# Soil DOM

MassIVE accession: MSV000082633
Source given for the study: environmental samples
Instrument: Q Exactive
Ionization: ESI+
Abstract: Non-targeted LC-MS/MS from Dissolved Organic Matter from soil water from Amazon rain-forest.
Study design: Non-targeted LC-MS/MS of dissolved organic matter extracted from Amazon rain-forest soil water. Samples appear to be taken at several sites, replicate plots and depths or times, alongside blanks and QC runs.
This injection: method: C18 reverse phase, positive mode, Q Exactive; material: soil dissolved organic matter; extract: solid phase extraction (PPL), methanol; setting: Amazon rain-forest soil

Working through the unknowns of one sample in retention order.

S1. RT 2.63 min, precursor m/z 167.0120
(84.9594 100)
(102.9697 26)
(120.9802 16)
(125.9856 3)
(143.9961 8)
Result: Likely inorganic or metal-containing ion. Confidence 0.80.

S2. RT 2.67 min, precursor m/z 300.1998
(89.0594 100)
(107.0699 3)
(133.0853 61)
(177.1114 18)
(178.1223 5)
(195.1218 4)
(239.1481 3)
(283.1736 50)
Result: Small ions: 89.0594 C4H9O2+. Often a marker: 89.0594 (polyethylene glycol unit); isomers are possible. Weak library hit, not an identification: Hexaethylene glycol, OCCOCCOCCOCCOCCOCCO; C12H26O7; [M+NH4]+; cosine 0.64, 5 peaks.

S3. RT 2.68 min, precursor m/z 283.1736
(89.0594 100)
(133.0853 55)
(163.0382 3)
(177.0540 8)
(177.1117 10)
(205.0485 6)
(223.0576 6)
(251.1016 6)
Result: Small ions: 133.0853 C6H13O3+, 89.0594 C4H9O2+. Often a marker: 133.0853 (polyethylene glycol unit), 89.0594 (polyethylene glycol unit); isomers are possible.

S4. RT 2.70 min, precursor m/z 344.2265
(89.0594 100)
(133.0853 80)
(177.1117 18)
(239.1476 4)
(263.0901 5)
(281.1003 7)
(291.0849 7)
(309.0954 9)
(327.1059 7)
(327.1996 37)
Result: Small ions: 133.0853 C6H13O3+, 89.0594 C4H9O2+. Often a marker: 133.0853 (polyethylene glycol unit), 89.0594 (polyethylene glycol unit); isomers are possible. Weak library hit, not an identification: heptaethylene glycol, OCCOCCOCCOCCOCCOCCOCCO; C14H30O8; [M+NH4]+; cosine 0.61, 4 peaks.

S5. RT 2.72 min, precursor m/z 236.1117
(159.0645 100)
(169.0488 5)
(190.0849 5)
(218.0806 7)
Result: Small ions: 159.0645 C7H11O4+.

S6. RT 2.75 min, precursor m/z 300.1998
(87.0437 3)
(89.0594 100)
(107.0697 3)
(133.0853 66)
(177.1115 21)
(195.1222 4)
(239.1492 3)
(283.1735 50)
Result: Small ions: 89.0594 C4H9O2+. Often a marker: 89.0594 (polyethylene glycol unit); isomers are possible. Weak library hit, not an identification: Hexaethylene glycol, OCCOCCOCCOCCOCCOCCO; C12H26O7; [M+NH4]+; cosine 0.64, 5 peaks.

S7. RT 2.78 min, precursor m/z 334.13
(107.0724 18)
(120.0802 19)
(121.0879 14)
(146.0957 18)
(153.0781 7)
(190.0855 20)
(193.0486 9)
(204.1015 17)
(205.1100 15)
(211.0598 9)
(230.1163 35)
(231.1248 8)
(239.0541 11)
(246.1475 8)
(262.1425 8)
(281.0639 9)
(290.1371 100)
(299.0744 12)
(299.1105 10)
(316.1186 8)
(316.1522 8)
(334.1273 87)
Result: Small ions: 146.0957 C10H12N+, 120.0802 C8H10N+. Often a marker: 120.0802 (phenylalanine immonium); isomers are possible.

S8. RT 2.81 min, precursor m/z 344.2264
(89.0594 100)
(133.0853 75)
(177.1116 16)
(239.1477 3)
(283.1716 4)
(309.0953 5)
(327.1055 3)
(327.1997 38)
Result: Small ions: 133.0853 C6H13O3+, 89.0594 C4H9O2+. Often a marker: 133.0853 (polyethylene glycol unit), 89.0594 (polyethylene glycol unit); isomers are possible.
